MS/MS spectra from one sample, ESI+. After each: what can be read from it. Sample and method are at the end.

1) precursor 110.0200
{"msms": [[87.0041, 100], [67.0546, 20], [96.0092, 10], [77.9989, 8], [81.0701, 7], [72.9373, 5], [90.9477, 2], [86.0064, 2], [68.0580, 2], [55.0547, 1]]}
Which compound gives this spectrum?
Unknown. RT = 5.8 min

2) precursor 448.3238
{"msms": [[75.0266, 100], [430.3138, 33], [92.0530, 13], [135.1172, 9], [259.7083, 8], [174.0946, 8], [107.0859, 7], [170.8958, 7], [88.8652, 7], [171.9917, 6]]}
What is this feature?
Tentative composition C27H46NO2S+. (p = 0.58). RT = 5.8 min.
Structure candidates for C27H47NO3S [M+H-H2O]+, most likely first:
- CSCCNC(=O)CCC(C)C1CCC2C3C(O)CC4CC(O)CCC4(C)C3CCC12C: 0.41
- CSCCNC(=O)CCC(C)C1CCC2C3CCC4CC(O)CCC4(C)C3CC(O)C12C: 0.05
- something else: 0.54
Fragment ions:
- m/z 75.0266 C3H7S+
- m/z 92.0530 C3H10NS+
- m/z 107.0859 C8H11+
- m/z 135.1172 C10H15+
- m/z 174.0946 C8H16NOS+
- m/z 430.3138 C27H44NOS+ (H2O lost)

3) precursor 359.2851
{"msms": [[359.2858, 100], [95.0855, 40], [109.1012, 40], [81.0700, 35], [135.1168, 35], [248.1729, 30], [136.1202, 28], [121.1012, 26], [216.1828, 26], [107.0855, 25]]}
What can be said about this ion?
Tentative composition C24H37O2+. The selected precursor is its M+2 isotope peak. RT = 5.8 min

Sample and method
Sample origin: Rattus
Acquired on: Q Exactive
Preparation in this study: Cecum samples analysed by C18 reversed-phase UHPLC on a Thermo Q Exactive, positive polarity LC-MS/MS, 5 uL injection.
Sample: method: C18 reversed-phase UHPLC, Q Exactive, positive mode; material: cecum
Project: SEED - Rat Cecum
